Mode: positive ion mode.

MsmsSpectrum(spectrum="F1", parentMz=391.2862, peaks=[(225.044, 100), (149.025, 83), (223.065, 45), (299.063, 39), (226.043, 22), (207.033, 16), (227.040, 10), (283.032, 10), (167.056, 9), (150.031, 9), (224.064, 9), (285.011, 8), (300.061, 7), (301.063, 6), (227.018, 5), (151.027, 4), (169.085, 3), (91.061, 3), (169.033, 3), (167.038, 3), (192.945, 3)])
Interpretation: Likely siloxane background ion. tR 315 s.

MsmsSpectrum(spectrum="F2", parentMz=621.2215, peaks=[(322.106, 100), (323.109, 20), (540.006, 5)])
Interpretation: Ion formula probably C34H34N2NaO8+. tR 249 s.
Peak assignments: 322.106 = C17H17NNaO4+

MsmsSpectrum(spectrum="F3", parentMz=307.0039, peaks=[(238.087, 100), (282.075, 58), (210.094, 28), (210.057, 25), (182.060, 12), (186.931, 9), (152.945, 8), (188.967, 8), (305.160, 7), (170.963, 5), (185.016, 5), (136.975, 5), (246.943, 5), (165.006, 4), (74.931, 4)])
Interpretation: Ion formula C10H9ClN4NaO2S+; adduct and structure open. This ion alone may not settle the call. Much of the strong signal is not assigned to this ion. tR 171 s.

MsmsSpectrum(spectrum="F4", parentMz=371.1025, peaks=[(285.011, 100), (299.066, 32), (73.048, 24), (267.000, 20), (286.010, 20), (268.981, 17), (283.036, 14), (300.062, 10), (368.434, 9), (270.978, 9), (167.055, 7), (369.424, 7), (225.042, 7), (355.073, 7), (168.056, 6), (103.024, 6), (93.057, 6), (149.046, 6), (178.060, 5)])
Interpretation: Likely siloxane background ion. tR 371 s.

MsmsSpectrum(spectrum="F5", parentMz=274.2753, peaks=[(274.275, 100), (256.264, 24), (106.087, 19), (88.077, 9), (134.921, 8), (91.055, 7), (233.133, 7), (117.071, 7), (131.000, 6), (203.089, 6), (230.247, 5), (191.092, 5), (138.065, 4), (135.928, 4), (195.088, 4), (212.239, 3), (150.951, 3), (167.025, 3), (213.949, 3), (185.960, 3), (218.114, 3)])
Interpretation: Ion C16H36NO2+, likely [M+H]+ of C16H35NO2; structure open. tR 253 s.

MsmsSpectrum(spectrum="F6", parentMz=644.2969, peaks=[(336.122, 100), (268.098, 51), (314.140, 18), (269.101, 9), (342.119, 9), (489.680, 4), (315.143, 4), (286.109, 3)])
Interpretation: [2M+NH4]+ of C18H19NO4, probably Coumarin 314, CCOC(=O)c1cc2cc3c4c(c2oc1=O)CCCN4CCC3. This ion alone may not settle the call. tR 265 s.
Peak assignments: 342.119 = C15H20NO8+; 336.122 = C15H18N3O6+; 314.140 = C18H20NO4+; 268.098 = C16H14NO3+ (piece *C(=O)c1cc2cc3c4c(c2oc1=O)CCCN4CCC3)

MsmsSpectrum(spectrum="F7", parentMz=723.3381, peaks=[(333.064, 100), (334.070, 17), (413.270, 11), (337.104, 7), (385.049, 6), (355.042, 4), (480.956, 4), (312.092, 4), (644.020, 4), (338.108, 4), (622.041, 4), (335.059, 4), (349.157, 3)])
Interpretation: Formula candidates: C38H52NaO12+ (score 0.10, explains 85%). tR 205 s.

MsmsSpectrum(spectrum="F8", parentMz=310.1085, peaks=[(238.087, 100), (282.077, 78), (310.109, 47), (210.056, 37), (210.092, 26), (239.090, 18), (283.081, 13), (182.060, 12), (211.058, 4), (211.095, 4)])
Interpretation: Ion formula probably C18H16NO4+. tR 159 s.
Peak assignments: 310.109 = C18H16NO4+ (precursor); 282.077 = C16H12NO4+; 238.087 = C15H12NO2+; 210.092 = C14H12NO+; 210.056 = C13H8NO2+; 182.060 = C12H8NO+

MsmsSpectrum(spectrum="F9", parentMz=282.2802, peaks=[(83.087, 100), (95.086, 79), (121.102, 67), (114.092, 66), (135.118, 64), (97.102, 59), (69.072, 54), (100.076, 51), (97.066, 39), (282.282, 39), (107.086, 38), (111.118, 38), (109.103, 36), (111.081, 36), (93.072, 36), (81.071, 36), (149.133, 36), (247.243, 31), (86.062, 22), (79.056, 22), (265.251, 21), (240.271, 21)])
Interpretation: Ion C18H36NO+, likely [M+H]+ of C18H35NO; structure open. tR 357 s.
Peak assignments: 282.282 = C18H36NO+ (precursor); 247.243 = C18H31+; 240.271 = C16H34N+; 149.133 = C11H17+; 135.118 = C10H15+; 121.102 = C9H13+; 114.092 = C6H12NO+; 111.118 = C8H15+; 111.081 = C7H11O+; 109.103 = C8H13+; 107.086 = C8H11+; 100.076 = C5H10NO+; 97.102 = C7H13+; 97.066 = C6H9O+; 95.086 = C7H11+; 93.072 = C7H9+; 86.062 = C4H8NO+; 83.087 = C6H11+; 81.071 = C6H9+

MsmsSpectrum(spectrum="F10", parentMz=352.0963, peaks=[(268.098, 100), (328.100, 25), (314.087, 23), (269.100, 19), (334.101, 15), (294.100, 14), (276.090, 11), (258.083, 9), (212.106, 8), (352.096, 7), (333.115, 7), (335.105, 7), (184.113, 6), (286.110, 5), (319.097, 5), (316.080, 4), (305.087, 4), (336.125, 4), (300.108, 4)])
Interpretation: [M+K]+ of C18H19NO4, probably Coumarin 314, CCOC(=O)c1cc2cc3c4c(c2oc1=O)CCCN4CCC3. tR 268 s.

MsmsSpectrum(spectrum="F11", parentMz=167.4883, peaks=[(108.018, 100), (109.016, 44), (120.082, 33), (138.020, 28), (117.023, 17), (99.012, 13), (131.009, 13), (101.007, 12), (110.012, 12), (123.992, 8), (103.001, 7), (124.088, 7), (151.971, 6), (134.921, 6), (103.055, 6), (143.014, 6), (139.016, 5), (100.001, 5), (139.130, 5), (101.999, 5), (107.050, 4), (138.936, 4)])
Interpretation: Unassigned. tR 110 s.

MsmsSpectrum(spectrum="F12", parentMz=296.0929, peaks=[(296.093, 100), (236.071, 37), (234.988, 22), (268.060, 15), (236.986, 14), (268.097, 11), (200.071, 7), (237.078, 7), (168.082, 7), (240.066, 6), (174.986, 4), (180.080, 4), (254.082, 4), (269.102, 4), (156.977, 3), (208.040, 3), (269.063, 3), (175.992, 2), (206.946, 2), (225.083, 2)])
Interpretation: Losses from the precursor: C2H2O to 254.082, C2H4O2 to 236.071. tR 134 s.

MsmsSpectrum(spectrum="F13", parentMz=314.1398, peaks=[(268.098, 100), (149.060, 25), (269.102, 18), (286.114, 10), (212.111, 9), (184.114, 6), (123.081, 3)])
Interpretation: [M+H]+ of C18H19NO4; probably Coumarin 314, CCOC(=O)c1cc2cc3c4c(c2oc1=O)CCCN4CCC3 or a near isomer. tR 300 s.
Peak assignments: 268.098 = C16H14NO3+; 184.114 = C13H14N+; 149.060 = C9H9O2+
Ranked candidates for C18H19NO4 [M+H]+: Coumarin 314, CCOC(=O)c1cc2cc3c4c(c2oc1=O)CCCN4CCC3 (0.47); not listed (0.53)

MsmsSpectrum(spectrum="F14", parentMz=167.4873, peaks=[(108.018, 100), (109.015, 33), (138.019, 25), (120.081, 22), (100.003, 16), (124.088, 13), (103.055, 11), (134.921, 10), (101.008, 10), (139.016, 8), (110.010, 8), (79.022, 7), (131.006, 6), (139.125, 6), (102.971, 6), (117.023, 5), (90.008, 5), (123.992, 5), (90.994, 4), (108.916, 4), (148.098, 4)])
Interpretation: No annotation. tR 55 s.

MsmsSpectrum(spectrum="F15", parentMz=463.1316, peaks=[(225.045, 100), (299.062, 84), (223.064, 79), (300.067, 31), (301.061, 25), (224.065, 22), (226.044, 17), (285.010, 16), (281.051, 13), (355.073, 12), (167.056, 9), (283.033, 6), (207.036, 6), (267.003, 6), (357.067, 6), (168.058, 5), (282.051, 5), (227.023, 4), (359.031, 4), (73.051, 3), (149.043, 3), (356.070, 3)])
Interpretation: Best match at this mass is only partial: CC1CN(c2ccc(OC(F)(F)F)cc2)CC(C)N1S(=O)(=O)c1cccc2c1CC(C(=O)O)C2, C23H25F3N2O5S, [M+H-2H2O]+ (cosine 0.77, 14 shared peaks). tR 347 s.

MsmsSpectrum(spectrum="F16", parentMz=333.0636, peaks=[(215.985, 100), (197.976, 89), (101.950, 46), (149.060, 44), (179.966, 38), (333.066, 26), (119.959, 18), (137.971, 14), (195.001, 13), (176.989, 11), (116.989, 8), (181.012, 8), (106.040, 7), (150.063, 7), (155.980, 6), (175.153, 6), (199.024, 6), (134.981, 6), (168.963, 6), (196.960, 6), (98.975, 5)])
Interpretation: [M+Na]+ of C12H14N4O4S, probably Sulfadimethoxine, COc1cc(NS(=O)(=O)c2ccc(N)cc2)nc(OC)n1. This ion alone may not settle the call. tR 204 s.
Peak assignments: 333.066 = C12H14N4NaO4S+ (precursor); 199.024 = C7H4N4NaO2+; 149.060 = C7H7N3O+•; 134.981 = C3N2NaO3+; 98.975 = H3O4S+

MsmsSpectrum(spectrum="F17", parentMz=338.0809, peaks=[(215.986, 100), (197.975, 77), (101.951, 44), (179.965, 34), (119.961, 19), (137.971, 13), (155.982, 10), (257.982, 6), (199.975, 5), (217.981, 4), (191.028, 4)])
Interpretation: Ion formula C17H17KNO4+; adduct and structure open. This ion alone may not settle the call. Much of the strong signal is not assigned to this ion. tR 250 s.

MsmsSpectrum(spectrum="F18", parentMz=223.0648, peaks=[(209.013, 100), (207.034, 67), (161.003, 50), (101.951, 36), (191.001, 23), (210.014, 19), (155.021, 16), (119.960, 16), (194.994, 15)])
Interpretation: Reads as iron adduct ion (FeC7H19O4+). tR 284 s.

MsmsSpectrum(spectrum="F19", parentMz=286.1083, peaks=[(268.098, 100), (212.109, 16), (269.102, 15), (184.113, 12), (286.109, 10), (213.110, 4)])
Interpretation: [M+H]+ of C16H15NO4, probably Coumarin 343, O=C(O)c1cc2cc3c4c(c2oc1=O)CCCN4CCC3. tR 245 s.
Peak assignments: 286.109 = C16H16NO4+ (precursor); 268.098 = C16H14NO3+; 212.109 = C14H14NO+; 184.113 = C13H14N+
Ranked candidates for C16H15NO4 [M+H]+: Coumarin 343, O=C(O)c1cc2cc3c4c(c2oc1=O)CCCN4CCC3 (0.82); not listed (0.18)

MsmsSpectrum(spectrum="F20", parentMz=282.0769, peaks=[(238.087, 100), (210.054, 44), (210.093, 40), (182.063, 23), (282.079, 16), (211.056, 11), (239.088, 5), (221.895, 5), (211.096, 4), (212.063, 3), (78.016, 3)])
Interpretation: Ion formula probably C16H12NO4+. This scan alone may not settle the call. tR 32 s.
Peak assignments: 282.079 = C16H12NO4+ (precursor); 238.087 = C15H12NO2+; 210.093 = C14H12NO+

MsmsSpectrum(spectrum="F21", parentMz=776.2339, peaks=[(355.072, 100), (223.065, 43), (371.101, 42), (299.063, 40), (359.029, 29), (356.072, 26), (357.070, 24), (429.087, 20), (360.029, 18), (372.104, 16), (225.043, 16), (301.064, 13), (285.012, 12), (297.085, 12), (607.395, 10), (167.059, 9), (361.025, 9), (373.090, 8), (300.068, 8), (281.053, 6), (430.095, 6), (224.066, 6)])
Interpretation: Likely siloxane background ion. tR 433 s.

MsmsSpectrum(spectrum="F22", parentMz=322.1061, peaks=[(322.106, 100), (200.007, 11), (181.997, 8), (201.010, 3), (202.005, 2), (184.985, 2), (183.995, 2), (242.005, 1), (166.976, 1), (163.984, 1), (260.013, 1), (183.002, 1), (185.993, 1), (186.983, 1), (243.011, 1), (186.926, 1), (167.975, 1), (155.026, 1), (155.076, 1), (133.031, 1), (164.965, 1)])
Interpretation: Ion formula C17H17NNaO4+; adduct and structure open. This ion alone may not settle the call. tR 250 s.

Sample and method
MS platform: impact HD
Run details: run type: pooled QC
Project: Mixture of 33 substrates commonly found in diet - Stability test
Keywords: chemical standards, food compounds
